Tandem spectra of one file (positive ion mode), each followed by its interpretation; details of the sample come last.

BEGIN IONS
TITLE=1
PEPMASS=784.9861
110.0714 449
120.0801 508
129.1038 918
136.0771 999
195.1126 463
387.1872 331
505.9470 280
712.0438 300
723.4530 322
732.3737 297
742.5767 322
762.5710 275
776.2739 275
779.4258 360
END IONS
By mass alone: 110.0714 C5H8N3+. The spectrum may be mixed. tR 882 s. Collision energy 15.

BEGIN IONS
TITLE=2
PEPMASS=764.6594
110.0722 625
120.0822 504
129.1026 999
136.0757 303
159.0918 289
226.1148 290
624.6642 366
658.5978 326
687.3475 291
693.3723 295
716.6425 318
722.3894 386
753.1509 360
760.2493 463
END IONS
By mass alone: 159.0918 C10H11N2+, 129.1026 C6H13N2O+. The spectrum may be mixed. tR 903 s. Collision energy 15.

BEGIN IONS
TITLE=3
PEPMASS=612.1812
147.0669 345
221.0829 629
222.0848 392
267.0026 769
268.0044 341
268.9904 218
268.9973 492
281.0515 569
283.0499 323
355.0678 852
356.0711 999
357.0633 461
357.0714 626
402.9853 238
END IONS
By mass alone: 147.0669 C7H7N4+. tR 1015 s. Collision energy 15.

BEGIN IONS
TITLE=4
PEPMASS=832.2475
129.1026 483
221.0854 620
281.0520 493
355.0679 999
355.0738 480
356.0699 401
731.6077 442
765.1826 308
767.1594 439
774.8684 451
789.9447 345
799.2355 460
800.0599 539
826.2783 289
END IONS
By mass alone: 129.1026 C6H13N2O+. The spectrum may be mixed. tR 884 s. Collision energy 15.

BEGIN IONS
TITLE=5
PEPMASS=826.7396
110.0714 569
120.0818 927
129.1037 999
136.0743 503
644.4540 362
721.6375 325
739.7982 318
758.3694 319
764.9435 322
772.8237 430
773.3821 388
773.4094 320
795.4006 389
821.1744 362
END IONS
By mass alone: 120.0818 C8H10N+, 110.0714 C5H8N3+. The spectrum may be mixed. tR 879 s. Collision energy 15.

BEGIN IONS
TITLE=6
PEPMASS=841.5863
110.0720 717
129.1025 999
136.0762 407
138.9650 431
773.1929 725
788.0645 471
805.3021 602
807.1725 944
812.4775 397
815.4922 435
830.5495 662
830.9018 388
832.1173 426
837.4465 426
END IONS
By mass alone: 136.0762 C8H10NO+, 129.1025 C6H13N2O+. The spectrum may be mixed. tR 880 s. Collision energy 15.

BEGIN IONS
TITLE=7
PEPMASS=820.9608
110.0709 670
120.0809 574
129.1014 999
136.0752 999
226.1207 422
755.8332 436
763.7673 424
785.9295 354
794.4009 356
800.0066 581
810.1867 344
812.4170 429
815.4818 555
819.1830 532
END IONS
Losses from the precursor: H2O + NH3 to 785.9295. By mass alone: 120.0809 C8H10N+, 110.0709 C5H8N3+. The spectrum may be mixed. tR 891 s. Collision energy 15.

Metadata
Acquired on: Waters SYNAPT G2-S
